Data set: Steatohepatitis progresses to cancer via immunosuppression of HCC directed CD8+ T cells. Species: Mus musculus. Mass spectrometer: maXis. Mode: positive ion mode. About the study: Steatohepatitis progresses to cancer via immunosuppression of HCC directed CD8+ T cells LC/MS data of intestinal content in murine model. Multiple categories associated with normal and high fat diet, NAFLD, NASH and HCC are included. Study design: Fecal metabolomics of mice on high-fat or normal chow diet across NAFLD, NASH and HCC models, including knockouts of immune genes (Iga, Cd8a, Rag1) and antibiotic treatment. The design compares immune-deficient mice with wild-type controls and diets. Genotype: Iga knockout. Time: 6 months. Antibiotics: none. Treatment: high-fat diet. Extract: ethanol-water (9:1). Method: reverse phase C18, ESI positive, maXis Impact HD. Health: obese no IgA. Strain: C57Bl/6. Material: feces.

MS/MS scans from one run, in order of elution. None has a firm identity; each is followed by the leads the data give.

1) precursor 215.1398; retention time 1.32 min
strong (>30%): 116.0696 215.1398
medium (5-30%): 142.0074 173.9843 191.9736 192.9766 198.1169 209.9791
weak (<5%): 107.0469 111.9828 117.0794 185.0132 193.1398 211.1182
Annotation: Best ion formula, uncertain: C10H19N2O3+.

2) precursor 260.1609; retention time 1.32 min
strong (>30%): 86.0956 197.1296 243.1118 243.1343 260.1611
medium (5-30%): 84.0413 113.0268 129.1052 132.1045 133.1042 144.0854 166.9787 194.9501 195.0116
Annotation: The ion is C11H22N3O4+.

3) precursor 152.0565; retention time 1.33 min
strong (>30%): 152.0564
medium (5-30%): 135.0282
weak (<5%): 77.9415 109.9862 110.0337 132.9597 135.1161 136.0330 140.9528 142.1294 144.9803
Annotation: The ion is C5H6N5O+.

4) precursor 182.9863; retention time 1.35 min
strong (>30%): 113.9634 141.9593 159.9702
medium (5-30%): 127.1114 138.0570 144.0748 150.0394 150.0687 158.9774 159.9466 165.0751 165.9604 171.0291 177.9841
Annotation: Reads as inorganic or metal-containing ion. This scan alone may not settle the call.

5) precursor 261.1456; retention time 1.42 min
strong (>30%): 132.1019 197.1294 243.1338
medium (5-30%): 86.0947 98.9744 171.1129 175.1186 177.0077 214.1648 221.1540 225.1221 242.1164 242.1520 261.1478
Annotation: Likely formula C11H20N2O5 ([M+H]+, ion C11H21N2O5+). Likely class: Carboxylic acids and derivatives.
Peaks:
  243.1338 = C11H19N2O4+ (H2O lost)
  225.1221 = C11H17N2O3+ (2 H2O lost)
  197.1294 = C10H17N2O2+ (CH2O2 + H2O lost)
  171.1129 = C8H15N2O2+ (C3H6O3 lost)
  132.1019 = C6H14NO2+ (C5H7NO3 lost)

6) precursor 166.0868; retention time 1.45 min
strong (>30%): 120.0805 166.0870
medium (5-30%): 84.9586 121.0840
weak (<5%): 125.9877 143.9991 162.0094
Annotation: Likely Phenylalanine, NC(Cc1ccccc1)C(=O)O (C9H11NO2, [M+H]+). Likely class: Carboxylic acids and derivatives. This scan alone may not settle the call.
Possible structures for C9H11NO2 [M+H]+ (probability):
  Phenylalanine, NC(Cc1ccccc1)C(=O)O (0.86)
  something else (0.14)
Peaks:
  166.0870 = precursor
  120.0805 = C8H10N+ phenylalanine immonium

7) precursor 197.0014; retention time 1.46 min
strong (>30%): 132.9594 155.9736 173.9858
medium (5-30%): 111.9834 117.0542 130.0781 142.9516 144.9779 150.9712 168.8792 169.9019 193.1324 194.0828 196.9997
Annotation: Reads as inorganic or metal-containing ion.

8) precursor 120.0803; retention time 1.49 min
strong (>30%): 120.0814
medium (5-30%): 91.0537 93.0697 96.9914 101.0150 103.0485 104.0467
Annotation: The ion is C8H10N+. This scan alone may not settle the call.

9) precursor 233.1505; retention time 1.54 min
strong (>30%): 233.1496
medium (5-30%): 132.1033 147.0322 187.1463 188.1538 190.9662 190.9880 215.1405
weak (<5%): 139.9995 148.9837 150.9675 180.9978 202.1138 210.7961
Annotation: Likely formula C10H20N2O4 ([M+H]+, ion C10H21N2O4+).

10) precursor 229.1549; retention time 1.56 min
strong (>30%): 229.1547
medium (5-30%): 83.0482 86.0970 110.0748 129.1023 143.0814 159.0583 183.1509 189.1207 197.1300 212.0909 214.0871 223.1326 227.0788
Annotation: The ion is C11H21N2O3+. This scan alone may not settle the call.

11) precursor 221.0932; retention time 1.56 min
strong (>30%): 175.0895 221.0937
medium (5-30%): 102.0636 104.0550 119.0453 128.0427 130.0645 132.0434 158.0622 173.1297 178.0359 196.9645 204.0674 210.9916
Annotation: The ion is C11H13N2O3+. This scan alone may not settle the call.

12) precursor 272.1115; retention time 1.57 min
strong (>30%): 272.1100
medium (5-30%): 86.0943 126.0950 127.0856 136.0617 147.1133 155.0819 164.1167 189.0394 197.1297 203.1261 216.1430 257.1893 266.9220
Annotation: The ion is C10H19NNaO6+. Another ion of the same compound would help confirm this.

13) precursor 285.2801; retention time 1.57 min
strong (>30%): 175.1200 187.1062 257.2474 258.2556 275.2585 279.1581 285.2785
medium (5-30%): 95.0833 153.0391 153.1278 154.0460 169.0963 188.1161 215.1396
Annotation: Losses from the precursor: C2H4 to 257.2474. No formula scored well. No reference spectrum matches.

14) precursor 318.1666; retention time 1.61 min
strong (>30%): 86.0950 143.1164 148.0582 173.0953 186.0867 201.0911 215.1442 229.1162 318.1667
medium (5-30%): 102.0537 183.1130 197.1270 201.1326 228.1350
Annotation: The ion is C13H24N3O6+. This scan alone may not settle the call.

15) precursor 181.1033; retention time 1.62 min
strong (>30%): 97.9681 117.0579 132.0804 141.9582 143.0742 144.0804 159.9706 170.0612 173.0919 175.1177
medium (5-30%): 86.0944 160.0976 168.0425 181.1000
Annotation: No formula scored well. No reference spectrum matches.

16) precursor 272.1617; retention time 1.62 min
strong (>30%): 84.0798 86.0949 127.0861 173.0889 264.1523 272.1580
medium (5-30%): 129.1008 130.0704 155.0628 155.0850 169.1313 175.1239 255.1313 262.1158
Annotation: Low-mass fragments fit 84.0798 C5H10N+. No formula scored well. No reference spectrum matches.

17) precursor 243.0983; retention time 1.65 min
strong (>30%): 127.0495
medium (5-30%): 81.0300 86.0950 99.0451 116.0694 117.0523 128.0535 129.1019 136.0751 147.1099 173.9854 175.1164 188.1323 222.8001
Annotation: Likely formula C10H14N2O5 ([M+H]+, ion C10H15N2O5+).
Possible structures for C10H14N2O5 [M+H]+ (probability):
  Thymidine, Cc1cn(C2CC(O)C(CO)O2)c(=O)[nH]c1=O (0.26)
  something else (0.74)
Peaks:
  136.0751 = C8H10NO+ (C2H5NO4 lost)
  129.1019 = C6H13N2O+ (C4H2O4 lost)
  127.0495 = C5H7N2O2+ (C5H8O3 lost)
  99.0451 = C5H7O2+ (C5H8N2O3 lost)

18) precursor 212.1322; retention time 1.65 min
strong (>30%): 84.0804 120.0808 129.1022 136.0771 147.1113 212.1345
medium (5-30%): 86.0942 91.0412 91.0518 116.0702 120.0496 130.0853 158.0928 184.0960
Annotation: No formula scored well. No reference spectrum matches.

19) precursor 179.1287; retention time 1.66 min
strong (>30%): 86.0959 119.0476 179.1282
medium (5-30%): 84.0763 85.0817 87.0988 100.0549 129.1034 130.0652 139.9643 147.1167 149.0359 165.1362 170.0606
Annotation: Low-mass fragments fit 147.1167 C11H15+, 86.0959 C5H12N+. No formula scored well. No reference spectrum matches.

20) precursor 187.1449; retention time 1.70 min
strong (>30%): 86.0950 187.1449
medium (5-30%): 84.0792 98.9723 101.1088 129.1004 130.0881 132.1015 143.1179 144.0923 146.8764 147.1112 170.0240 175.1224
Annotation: The ion is C9H19N2O2+. This scan alone may not settle the call.

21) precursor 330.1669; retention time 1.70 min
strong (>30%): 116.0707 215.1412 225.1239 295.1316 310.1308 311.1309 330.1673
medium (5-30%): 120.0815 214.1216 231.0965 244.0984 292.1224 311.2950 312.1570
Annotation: Best ion formula, uncertain: C17H25NNaO4+. This scan alone may not settle the call.
Peaks:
  330.1673 = precursor
  312.1570 = C17H23NNaO3+ (H2O lost)
  225.1239 = C14H18NaO+ (C3H7NO3 lost)
  215.1412 = C13H20NaO+ (C4H5NO3 lost)
  120.0815 = C8H10N+
  116.0707 = C5H10NO2+

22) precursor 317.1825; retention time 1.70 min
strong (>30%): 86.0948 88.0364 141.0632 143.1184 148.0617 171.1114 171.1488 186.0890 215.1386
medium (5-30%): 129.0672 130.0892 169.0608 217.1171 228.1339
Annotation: Best ion formula, uncertain: C13H25N4O5+.
Possible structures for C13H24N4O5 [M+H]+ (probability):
  Gln-Gly-Ile, CCC(C)C(NC(=O)CNC(=O)C(N)CCC(N)=O)C(=O)O (0.08)
  Gln-Gly-Leu, CC(C)CC(NC(=O)CNC(=O)C(N)CCC(N)=O)C(=O)O (0.06)
  Gly-Leu-Gln, CC(C)CC(NC(=O)CN)C(=O)NC(CCC(N)=O)C(=O)O (0.05)
  Gly-Gln-Leu, CC(C)CC(NC(=O)C(CCC(N)=O)NC(=O)CN)C(=O)O (0.04)
  something else (0.77)
Peaks:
  228.1339 = C10H18N3O3+ (C3H7NO2 lost)
  217.1171 = C9H17N2O4+ (C4H8N2O lost)
  215.1386 = C10H19N2O3+ (C3H6N2O2 lost)
  171.1488 = C9H19N2O+ (C4H6N2O4 lost)
  169.0608 = C7H9N2O3+ (C6H16N2O2 lost)
  143.1184 = C7H15N2O+ (C6H10N2O4 lost)

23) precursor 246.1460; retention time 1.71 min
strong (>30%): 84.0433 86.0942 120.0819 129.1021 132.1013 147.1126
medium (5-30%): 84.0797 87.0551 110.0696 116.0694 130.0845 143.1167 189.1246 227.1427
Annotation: Likely formula C10H19N3O4 ([M+H]+, ion C10H20N3O4+). Likely class: Carboxylic acids and derivatives. This scan alone may not settle the call.
Possible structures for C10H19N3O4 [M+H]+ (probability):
  Gly-Gly-Ile, CCC(C)C(NC(=O)CNC(=O)CN)C(=O)O (0.26)
  Gly-Gly-Leu, CC(C)CC(NC(=O)CNC(=O)CN)C(=O)O (0.09)
  something else (0.65)
Peaks:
  189.1246 = C8H17N2O3+ (C2H3NO lost)
  147.1126 = C6H15N2O2+ (C4H5NO2 lost)
  132.1013 = C6H14NO2+ (C4H6N2O2 lost)
  129.1021 = C6H13N2O+ (C4H7NO3 lost)
  120.0819 = C8H10N+ (C2H10N2O4 lost)
  87.0551 = C3H7N2O+ (C7H13NO3 lost)

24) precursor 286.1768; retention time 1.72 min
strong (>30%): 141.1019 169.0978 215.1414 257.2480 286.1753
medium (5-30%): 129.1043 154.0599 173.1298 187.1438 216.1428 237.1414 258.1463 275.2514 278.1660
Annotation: Likely formula C13H23N3O4 ([M+H]+, ion C13H24N3O4+). This scan alone may not settle the call.
Possible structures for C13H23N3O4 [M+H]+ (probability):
  CC(C)CC(N)C(=O)NCC(=O)N1CCCC1C(=O)O (0.16)
  Ile-Gly-Pro, CCC(C)C(N)C(=O)NCC(=O)N1CCCC1C(=O)O (0.10)
  Gly-Leu-Pro, CC(C)CC(NC(=O)CN)C(=O)N1CCCC1C(=O)O (0.03)
  something else (0.71)
Peaks:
  286.1753 = precursor
  258.1463 = C11H20N3O4+ (C2H4 lost)
  215.1414 = C13H17N3+•
  187.1438 = C9H19N2O2+ (C4H5NO2 lost)
  169.0978 = C8H13N2O2+ (C5H11NO2 lost)
  141.1019 = C7H13N2O+ (C6H11NO3 lost)

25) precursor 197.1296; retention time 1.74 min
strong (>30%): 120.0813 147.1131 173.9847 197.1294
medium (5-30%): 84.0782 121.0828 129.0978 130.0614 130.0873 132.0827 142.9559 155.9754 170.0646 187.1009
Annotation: Likely formula C10H16N2O2 ([M+H]+, ion C10H17N2O2+). This scan alone may not settle the call.
Peaks:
  197.1294 = precursor
  147.1131 = C6H15N2O2+ (C4H2 lost)
  130.0873 = C6H12NO2+ (C4H5N lost)
  120.0813 = C8H10N+ (C2H7NO2 lost)

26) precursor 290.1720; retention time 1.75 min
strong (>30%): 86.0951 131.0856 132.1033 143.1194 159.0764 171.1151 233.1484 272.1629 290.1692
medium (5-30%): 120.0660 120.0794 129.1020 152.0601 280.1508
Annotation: The ion is C12H24N3O5+. This scan alone may not settle the call.

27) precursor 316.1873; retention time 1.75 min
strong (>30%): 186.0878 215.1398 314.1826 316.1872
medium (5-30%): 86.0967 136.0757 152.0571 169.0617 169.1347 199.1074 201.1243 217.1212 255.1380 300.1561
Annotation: Likely formula C14H25N3O5 ([M+H]+, ion C14H26N3O5+). This scan alone may not settle the call.
Possible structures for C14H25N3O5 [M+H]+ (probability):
  Ser-Leu-Pro, CC(C)CC(NC(=O)C(N)CO)C(=O)N1CCCC1C(=O)O (0.05)
  Ser-Ile-Pro, CCC(C)C(NC(=O)C(N)CO)C(=O)N1CCCC1C(=O)O (0.05)
  Leu-Ser-Pro, CC(C)CC(N)C(=O)NC(CO)C(=O)N1CCCC1C(=O)O (0.04)
  Thr-Val-Pro, CC(C)C(NC(=O)C(N)C(C)O)C(=O)N1CCCC1C(=O)O (0.03)
  something else (0.83)
Peaks:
  300.1561 = C13H22N3O5+ (CH4 lost)
  217.1212 = C12H15N3O+•
  215.1398 = C10H19N2O3+ (C4H7NO2 lost)
  201.1243 = C9H17N2O3+ (C5H9NO2 lost)
  199.1074 = C9H15N2O3+ (C5H11NO2 lost)
  186.0878 = C7H12N3O3+ (C7H14O2 lost)
  169.1347 = C9H17N2O+ (C5H9NO4 lost)
  169.0617 = C7H9N2O3+ (C7H17NO2 lost)
  152.0571 = C7H8N2O2+•
  136.0757 = C8H10NO+ (C6H16N2O4 lost)
  86.0967 = C5H12N+

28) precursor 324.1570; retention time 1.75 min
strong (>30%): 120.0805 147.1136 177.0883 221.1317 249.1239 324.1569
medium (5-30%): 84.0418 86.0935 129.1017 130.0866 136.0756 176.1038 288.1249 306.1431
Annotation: [M+H]+ of C15H21N3O5; a weak lead is Phe-Thr-Gly, CC(O)C(NC(=O)C(N)Cc1ccccc1)C(=O)NCC(=O)O or something close to it.
Possible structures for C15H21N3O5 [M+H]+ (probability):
  Phe-Thr-Gly, CC(O)C(NC(=O)C(N)Cc1ccccc1)C(=O)NCC(=O)O (0.50)
  something else (0.50)
Peaks:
  324.1569 = precursor
  306.1431 = C15H20N3O4+ (H2O lost)
  249.1239 = C13H17N2O3+ (C2H5NO2 lost)
  176.1038 = C6H14N3O3+ (C9H8O2 lost)
  147.1136 = C6H15N2O2+ (C9H7NO3 lost)
  136.0756 = C8H10NO+ (C7H12N2O4 lost)
  130.0866 = C6H12NO2+ (C9H10N2O3 lost)
  129.1017 = C6H13N2O+ (C9H9NO4 lost)
  120.0805 = C8H10N+

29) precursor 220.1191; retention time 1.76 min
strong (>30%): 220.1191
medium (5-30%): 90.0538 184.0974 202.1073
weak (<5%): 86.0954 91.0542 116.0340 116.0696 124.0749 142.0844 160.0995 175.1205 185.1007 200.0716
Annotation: Likely pantothenic acid, CC(C)(CO)C(O)C(=O)NCCC(=O)O (C9H17NO5, [M+H]+). Likely class: Organooxygen compounds.
Possible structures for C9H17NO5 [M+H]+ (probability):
  pantothenic acid, CC(C)(CO)C(O)C(=O)NCCC(=O)O (0.89)
  something else (0.11)
Peaks:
  220.1191 = precursor
  202.1073 = C9H16NO4+ (H2O lost)
  184.0974 = C9H14NO3+ (2 H2O lost)
  124.0749 = C7H10NO+ (C2H8O4 lost)
  116.0696 = C5H10NO2+ (C4H8O3 lost)
  116.0340 = C4H6NO3+ (C5H12O2 lost)
  86.0954 = C5H12N+ (C4H6O5 lost)
